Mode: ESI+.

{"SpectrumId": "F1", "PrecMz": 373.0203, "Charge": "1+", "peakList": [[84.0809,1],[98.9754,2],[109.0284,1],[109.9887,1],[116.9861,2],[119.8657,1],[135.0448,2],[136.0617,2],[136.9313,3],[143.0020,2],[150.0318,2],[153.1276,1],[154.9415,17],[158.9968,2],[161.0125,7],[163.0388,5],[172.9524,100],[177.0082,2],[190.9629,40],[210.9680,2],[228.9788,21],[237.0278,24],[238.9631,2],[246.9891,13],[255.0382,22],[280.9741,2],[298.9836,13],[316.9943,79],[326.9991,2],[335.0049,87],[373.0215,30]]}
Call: Formula candidates: C12H16NaO8P2+ (score 0.09, explains 93%). Retention 3.9 min.

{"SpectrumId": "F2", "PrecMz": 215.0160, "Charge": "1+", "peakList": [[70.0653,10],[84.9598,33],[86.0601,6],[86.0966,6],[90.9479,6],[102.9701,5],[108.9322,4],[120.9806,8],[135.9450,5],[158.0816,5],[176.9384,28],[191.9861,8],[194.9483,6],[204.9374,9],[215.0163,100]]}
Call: Likely inorganic or metal-containing ion. Retention 3.8 min.

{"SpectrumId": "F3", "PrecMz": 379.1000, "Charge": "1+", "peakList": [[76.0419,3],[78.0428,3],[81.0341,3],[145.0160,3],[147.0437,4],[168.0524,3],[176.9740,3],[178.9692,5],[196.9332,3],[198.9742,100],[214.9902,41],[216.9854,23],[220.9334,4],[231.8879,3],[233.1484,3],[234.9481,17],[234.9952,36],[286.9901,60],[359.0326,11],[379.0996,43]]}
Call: Tentative composition C13H24KO10+. Another ion of the same compound would help confirm this. Some main peaks are unassigned, so the spectrum may be mixed. Retention 3.9 min.

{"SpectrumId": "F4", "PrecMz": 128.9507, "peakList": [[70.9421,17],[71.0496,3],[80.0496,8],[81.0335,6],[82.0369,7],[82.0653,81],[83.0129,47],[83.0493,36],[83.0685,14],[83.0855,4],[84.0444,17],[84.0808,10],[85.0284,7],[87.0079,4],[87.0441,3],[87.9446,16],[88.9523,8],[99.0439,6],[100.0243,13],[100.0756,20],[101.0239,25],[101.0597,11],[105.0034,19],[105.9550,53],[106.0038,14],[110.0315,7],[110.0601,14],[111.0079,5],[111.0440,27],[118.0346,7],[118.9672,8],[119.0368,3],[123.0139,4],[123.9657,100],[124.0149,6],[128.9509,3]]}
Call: Unknown. Retention 3.9 min.

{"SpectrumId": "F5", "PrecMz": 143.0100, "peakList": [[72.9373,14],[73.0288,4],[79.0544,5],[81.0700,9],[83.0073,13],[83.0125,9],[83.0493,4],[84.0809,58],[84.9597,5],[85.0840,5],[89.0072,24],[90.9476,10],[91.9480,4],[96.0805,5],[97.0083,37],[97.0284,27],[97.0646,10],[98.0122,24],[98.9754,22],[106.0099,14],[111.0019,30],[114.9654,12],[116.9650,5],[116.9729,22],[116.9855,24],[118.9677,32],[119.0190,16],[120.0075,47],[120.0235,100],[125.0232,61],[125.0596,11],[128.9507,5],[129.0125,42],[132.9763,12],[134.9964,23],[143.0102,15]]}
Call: Unknown. Retention 3.7 min.

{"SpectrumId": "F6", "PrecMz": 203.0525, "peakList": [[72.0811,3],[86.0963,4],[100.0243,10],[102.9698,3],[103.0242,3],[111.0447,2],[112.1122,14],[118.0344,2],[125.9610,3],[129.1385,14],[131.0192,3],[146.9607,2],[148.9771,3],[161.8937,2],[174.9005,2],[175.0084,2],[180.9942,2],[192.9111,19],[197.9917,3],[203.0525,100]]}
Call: Unknown. Retention 3.9 min.

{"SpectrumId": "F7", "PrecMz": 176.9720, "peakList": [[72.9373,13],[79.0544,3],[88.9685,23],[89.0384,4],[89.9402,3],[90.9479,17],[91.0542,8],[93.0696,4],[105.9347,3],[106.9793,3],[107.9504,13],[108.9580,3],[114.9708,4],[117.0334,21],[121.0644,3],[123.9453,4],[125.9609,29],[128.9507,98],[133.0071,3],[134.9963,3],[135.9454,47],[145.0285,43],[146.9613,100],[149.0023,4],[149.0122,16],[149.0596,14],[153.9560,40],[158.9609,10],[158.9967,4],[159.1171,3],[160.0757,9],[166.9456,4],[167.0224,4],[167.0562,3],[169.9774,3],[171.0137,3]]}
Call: Probably not a sample metabolite as such: iron adduct ion, FeC4H6N2ONa+. Retention 3.9 min.

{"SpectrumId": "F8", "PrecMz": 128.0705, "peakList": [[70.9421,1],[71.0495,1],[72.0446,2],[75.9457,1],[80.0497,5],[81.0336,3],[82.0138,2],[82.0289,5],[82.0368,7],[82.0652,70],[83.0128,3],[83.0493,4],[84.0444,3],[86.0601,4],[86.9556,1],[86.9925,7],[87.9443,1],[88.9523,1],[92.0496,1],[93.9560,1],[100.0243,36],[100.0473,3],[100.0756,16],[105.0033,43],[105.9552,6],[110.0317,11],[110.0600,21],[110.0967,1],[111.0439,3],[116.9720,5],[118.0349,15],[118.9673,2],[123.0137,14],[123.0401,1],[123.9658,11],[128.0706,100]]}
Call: Mass differences fit H2O to 110.0600, CO to 100.0756, CH2O2 to 82.0652. Assigned ions: 110.0600 C6H8NO+, 100.0756 C5H10NO+, 83.0493 C5H7O+, 82.0652 C5H8N+, 82.0289 C4H4NO+, 80.0497 C5H6N+. Composition C6H10NO2+; not identified further. Retention 3.9 min.

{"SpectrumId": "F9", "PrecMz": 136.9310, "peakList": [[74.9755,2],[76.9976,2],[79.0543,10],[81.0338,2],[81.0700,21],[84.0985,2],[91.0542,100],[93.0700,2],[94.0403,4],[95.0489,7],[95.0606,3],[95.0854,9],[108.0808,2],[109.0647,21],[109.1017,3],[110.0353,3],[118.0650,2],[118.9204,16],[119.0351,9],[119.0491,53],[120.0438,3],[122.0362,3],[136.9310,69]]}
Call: Mass differences fit H2O to 118.9204. Retention 3.9 min.

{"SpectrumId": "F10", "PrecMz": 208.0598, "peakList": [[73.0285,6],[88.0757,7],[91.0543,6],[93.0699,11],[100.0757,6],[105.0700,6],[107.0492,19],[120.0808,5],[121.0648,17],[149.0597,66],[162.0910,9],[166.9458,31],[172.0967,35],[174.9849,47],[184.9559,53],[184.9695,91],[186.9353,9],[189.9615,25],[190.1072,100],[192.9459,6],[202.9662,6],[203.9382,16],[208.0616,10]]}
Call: Fragments with one fitting formula: 121.0648 C8H9O+, 107.0492 C7H7O+, 105.0700 C8H9+, 100.0757 C5H10NO+, 93.0699 C7H9+, 91.0543 C7H7+, 88.0757 C4H10NO+, 73.0285 C3H5O2+. Retention 3.8 min.

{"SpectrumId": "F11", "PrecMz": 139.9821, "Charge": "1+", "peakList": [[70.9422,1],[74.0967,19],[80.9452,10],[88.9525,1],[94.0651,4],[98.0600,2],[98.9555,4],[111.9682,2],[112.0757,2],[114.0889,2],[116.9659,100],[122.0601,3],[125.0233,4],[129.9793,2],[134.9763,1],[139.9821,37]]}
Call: Likely inorganic or metal-containing ion. A better scan would help confirm this. Retention 3.8 min.

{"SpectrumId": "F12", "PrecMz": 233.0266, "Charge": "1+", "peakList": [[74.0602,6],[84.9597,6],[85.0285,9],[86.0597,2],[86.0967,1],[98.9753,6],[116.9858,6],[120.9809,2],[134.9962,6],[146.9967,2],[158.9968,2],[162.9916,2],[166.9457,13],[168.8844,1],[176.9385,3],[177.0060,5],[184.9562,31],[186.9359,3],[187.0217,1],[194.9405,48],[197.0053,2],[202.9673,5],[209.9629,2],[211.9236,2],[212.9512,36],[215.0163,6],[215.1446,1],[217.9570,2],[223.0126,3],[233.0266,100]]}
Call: Probably not a sample metabolite as such: calcium adduct ion, CaC6H13N2O3S+. Retention 3.6 min.

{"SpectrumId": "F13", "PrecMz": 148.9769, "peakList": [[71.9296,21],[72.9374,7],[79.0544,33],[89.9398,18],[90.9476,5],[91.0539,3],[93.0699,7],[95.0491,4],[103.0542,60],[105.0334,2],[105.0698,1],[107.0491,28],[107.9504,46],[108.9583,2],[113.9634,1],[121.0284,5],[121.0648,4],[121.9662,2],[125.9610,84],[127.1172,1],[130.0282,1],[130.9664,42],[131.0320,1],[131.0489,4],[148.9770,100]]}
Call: Probably not a sample metabolite as such: iron adduct ion, FeC2H7NO3+. Retention 3.7 min.

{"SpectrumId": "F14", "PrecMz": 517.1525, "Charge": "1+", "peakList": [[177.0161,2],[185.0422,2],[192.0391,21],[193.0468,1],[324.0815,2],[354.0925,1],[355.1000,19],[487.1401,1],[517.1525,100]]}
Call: Mass differences fit C6H10O5 to 355.1000. Peaks explained: 487.1401 C19H28NaO13+, 355.1000 C14H20NaO9+, 185.0422 C6H10NaO5+, 177.0161 C7H6NaO4+. [M+Na]+ of C20H30O14; a weak lead is COc1cc(OC2OC(CO)C(O)C(O)C2O)cc(OC)c1OC1OC(CO)C(O)C(O)C1O or something close to it. Likely class: Organooxygen compounds. Retention 3.7 min.
Structure candidates for C20H30O14 [M+Na]+, most likely first: 0.68 COc1cc(OC2OC(CO)C(O)C(O)C2O)cc(OC)c1OC1OC(CO)C(O)C(O)C1O; 0.32 something else

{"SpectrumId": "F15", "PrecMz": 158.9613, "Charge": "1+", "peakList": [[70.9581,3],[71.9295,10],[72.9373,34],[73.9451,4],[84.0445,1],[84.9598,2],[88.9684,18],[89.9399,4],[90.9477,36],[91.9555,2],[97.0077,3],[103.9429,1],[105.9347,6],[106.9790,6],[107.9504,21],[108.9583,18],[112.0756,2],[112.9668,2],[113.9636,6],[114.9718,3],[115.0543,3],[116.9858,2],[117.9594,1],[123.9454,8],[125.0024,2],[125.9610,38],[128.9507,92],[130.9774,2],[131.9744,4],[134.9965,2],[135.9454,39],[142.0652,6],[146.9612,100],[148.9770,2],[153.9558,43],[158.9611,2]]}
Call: Likely inorganic or metal-containing ion. Retention 3.8 min.

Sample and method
Species: Solanum lycopersicum
Mass spectrometer: Q Exactive
This injection: method: Scherzo column, positive ESI, Q Exactive; material: Seedling; time: 3 days post planting; extract: methanol-water (1:1)
Title: Tomato Endophyte Positive Mode
